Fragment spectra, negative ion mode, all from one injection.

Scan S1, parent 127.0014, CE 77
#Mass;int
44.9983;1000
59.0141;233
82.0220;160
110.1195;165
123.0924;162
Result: Reads as salt cluster ion (C3H4O4Na-). A better scan would help confirm this. Eluted at 16.0 min.

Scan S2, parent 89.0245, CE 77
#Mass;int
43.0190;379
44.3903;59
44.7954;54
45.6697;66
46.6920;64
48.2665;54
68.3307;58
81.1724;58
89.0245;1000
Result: Ion formula C3H5O3-; adduct and structure open. A better scan would help confirm this. Eluted at 16.0 min.

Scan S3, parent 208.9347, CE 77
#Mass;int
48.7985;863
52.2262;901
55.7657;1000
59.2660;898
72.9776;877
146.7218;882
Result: Best ion formula, uncertain: C5H3Cl2N2OS-. A better scan would help confirm this. Much of the strong signal is not assigned to this ion. Eluted at 16.0 min.

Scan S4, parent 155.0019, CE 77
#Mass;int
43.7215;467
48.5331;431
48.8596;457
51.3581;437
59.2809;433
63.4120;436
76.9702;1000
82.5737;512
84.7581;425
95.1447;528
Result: Best ion formula, uncertain: C3H7O5S-. A better scan would help confirm this. Eluted at 16.0 min.

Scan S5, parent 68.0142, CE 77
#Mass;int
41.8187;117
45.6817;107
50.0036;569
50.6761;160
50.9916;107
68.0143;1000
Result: C3H2NO-; most likely C3H3NO as [M-H]-. No structure assigned. Eluted at 16.0 min.
Candidates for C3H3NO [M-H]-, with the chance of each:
0.08 Propiolamide, C#CC(N)=O
0.03 2-aminocycloprop-2-en-1-one, Nc1cc1=O
0.03 ON=c1cc1 (in silico)
0.03 Acetyl cyanide, CC(=O)C#N
0.83 none of these
Fragment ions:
50.0036 = C3N- (H2O lost)
68.0143 = C3H2NO- precursor

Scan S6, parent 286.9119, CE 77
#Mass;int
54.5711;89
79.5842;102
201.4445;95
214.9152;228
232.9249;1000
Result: Likely inorganic or metal-containing ion. A better scan would help confirm this. Eluted at 16.0 min.

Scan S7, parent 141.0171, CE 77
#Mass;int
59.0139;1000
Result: Best ion formula, uncertain: C4H6NaO4-. Another ion of the same compound would help confirm this. Eluted at 16.0 min.
Fragment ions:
59.0139 = C2H3O2- (C2H3NaO2 lost)

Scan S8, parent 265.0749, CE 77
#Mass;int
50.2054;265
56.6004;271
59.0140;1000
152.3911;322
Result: Ion formula C10H17O6S-; adduct and structure open. A better scan would help confirm this. Eluted at 16.0 min.
Fragment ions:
59.0140 = C2H3O2-

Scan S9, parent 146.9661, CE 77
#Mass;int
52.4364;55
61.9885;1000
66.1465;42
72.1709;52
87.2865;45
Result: Likely inorganic or metal-containing ion. A better scan would help confirm this. Eluted at 16.0 min.

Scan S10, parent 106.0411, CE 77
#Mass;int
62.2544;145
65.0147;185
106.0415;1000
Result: C5H4N3-; most likely C5H5N3 as [M-H]-. No structure assigned. A better scan would help confirm this. Eluted at 16.0 min.
Fragment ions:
65.0147 = C3HN2- (C2H3N lost)
106.0415 = C5H4N3- precursor

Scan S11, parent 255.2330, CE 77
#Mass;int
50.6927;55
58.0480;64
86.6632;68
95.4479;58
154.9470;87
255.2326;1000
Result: Ion formula C16H31O2-; adduct and structure open. A better scan would help confirm this. Eluted at 16.0 min.

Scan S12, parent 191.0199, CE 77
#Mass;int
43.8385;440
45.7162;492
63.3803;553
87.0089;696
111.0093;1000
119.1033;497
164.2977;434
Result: [M-H]- of C6H8O7; a weak lead is Citric acid, O=C(O)CC(O)(CC(=O)O)C(=O)O or something close to it. Much of the strong signal is not assigned to this ion. Eluted at 16.0 min.

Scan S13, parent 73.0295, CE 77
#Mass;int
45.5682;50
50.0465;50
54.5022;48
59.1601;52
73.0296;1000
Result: Best ion formula, uncertain: C3H5O2-. A better scan would help confirm this. Eluted at 16.0 min.

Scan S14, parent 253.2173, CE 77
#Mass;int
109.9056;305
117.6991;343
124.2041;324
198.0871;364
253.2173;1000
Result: Ion formula C16H29O2-; adduct and structure open. A better scan would help confirm this. Much of the strong signal is not assigned to this ion. The spectrum may be mixed. Eluted at 16.0 min.

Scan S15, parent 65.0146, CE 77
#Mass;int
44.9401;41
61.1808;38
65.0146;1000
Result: Ion formula C3HN2-; adduct and structure open. A better scan would help confirm this. Eluted at 16.0 min.

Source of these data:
MS platform: Thermo Orbitrap Exploris 240
Preparation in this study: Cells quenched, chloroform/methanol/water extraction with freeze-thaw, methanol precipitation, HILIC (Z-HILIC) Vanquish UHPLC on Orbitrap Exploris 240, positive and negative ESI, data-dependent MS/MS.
Run type: pooled QC
This injection: material: Bacterial cells
Data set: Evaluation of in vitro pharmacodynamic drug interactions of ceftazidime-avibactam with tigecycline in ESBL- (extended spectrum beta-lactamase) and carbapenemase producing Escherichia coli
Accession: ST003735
